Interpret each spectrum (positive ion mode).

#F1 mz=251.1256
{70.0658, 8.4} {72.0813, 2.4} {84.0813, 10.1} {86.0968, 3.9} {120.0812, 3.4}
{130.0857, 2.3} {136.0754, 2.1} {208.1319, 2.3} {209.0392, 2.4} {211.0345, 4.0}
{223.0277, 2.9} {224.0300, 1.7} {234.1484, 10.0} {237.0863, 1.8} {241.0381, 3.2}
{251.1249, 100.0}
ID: Small ions: 120.0812 C8H10N+, 86.0968 C5H12N+, 84.0813 C5H10N+, 72.0813 C4H10N+, 70.0658 C4H8N+. Possible markers: 120.0812 (phenylalanine immonium), 86.0968 (leucine or isoleucine immonium), 84.0813 (lysine or pipecolate immonium). No formula scored well. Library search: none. Retention time: 156 s.

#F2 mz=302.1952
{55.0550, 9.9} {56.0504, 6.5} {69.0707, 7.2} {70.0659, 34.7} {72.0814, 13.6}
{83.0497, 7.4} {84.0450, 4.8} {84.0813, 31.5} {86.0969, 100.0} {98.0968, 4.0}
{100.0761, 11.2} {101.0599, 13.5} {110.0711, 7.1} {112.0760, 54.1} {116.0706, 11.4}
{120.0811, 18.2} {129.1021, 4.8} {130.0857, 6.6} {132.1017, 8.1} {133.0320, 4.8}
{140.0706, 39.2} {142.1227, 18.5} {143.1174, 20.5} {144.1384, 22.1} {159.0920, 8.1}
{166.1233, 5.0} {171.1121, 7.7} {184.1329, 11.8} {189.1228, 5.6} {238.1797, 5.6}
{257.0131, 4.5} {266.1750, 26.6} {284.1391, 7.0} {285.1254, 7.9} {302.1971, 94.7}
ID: Ion C15H28NO5+, likely [M+H]+ of C15H27NO5; structure open. A better scan would help confirm this. Retention time: 157 s.
Peaks: 302.1971 C15H28NO5+ precursor | 266.1750 C15H24NO3+ (loss of 2 H2O) | 238.1797 C14H24NO2+ (loss of CH2O2 + H2O) | 184.1329 C10H18NO2+ (loss of C5H10O3) | 166.1233 C10H16NO+ (loss of C5H12O4) | 144.1384 C8H18NO+ (loss of C7H10O4) | 142.1227 C8H16NO+ (loss of C7H12O4) | 140.0706 C7H10NO2+ (loss of C8H18O3) | 132.1017 C6H14NO2+ (loss of C9H14O3) | 130.0857 C6H12NO2+ (loss of C9H16O3) | 120.0811 C8H10N+ (loss of C7H18O5) | 116.0706 C5H10NO2+ (loss of C10H18O3) | 112.0760 C6H10NO+ (loss of C9H18O4) | 101.0599 C5H9O2+ | 100.0761 C5H10NO+ | 98.0968 C6H12N+ | 86.0969 C5H12N+ | 84.0813 C5H10N+ | 84.0450 C4H6NO+ | 83.0497 C5H7O+ | 72.0814 C4H10N+ | 70.0659 C4H8N+ | 69.0707 C5H9+ | 56.0504 C3H6N+ | 55.0550 C4H7+

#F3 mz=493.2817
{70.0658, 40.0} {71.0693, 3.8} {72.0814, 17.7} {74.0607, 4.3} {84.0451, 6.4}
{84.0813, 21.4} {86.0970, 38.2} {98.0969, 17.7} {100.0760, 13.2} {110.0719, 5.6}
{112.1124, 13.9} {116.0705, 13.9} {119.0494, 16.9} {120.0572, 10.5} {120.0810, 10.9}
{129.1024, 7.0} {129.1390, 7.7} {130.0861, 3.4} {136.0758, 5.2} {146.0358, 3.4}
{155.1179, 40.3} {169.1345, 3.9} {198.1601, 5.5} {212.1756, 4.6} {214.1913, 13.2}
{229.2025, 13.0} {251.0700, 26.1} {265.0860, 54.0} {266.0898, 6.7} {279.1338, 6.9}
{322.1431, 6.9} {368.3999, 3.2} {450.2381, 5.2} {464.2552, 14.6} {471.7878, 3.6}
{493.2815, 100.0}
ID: Best ion formula, uncertain: C28H37N4O4+. Retention time: 157 s.
Peaks: 493.2815 C28H37N4O4+ precursor | 464.2552 C27H34N3O4+ (loss of CH3N) | 450.2381 C26H32N3O4+ (loss of C2H5N) | 279.1338 C14H19N2O4+ | 265.0860 C17H13O3+ | 251.0700 C16H11O3+ | 229.2025 C11H25N4O+ | 214.1913 C11H24N3O+ | 212.1756 C11H22N3O+ | 198.1601 C10H20N3O+ | 169.1345 C9H17N2O+ | 155.1179 C8H15N2O+ | 146.0358 C7H4N3O+ | 136.0758 C8H10NO+ | 130.0861 C6H12NO2+ | 129.1390 C7H17N2+ | 129.1024 C6H13N2O+ | 120.0810 C8H10N+ | 120.0572 C8H8O+• | 119.0494 C8H7O+ | 116.0705 C5H10NO2+ | 112.1124 C7H14N+ | 110.0719 C5H8N3+ | 100.0760 C5H10NO+ | 98.0969 C6H12N+ | 86.0970 C5H12N+ | 84.0813 C5H10N+ | 84.0451 C4H6NO+ | 74.0607 C3H8NO+ | 72.0814 C4H10N+ | 70.0658 C4H8N+
Possible structures for C28H36N4O4 [M+H]+ (probability): O=C1C2c3cc(ccc3OC2c2ccc(O)cc2)C2CC(O)=NCCCN1CCCCNCCCN2 (0.21) | something else (0.79)

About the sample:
Species: Rattus norvegicus
Instrument: Q Exactive
Sample metadata: treatment: prebiotic diet (GOS and polydextrose); strain: Sprague Dawley; method: C18 reverse phase, positive mode, Q Exactive; extract: methanol-water methanol-water (1:1); time: time point 1; material: feces; latitude and longitude as deposited: 42.06 N, 87.67 W
Project: ONR Primary - Stool and Plasma
Tags: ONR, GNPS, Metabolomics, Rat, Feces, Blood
